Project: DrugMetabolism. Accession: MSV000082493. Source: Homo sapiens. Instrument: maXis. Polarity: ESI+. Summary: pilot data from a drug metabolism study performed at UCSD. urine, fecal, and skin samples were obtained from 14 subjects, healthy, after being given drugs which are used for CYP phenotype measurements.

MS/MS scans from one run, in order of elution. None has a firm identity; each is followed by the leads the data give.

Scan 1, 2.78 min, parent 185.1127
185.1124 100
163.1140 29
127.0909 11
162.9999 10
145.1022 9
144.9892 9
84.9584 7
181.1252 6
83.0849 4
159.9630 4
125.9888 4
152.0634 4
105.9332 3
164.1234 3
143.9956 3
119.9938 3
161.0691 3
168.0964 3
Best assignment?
Unassigned.

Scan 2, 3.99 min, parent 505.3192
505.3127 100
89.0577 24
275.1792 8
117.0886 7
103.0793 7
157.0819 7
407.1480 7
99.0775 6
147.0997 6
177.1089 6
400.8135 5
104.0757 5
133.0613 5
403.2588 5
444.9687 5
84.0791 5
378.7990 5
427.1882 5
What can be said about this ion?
Low-mass fragments fit 89.0577 C4H9O2+, 84.0791 C5H10N+.

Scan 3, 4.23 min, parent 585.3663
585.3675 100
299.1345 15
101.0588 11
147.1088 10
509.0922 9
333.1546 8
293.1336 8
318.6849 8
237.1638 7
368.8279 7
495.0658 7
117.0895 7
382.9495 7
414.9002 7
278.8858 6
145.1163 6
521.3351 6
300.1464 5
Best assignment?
Best ion formula, uncertain: C30H54N2O7P+. This ion alone may not settle the call.

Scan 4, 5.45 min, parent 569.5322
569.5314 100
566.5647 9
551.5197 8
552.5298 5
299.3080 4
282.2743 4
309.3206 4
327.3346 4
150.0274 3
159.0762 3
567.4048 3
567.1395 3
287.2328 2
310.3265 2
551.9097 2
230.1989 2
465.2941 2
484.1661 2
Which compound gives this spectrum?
Precursor loses H2O to 551.5197.

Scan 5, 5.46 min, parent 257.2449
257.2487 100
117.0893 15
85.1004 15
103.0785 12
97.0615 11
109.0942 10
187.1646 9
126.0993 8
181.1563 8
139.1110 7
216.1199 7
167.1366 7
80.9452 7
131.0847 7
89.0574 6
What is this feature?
Composition C16H33O2+; not identified further. A better scan would help confirm this.

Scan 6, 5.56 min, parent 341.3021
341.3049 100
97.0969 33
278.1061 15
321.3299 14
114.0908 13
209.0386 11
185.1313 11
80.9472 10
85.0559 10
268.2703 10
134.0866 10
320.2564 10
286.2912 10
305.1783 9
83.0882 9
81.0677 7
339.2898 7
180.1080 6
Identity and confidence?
Composition C21H41O3+; not identified further. A better scan would help confirm this.
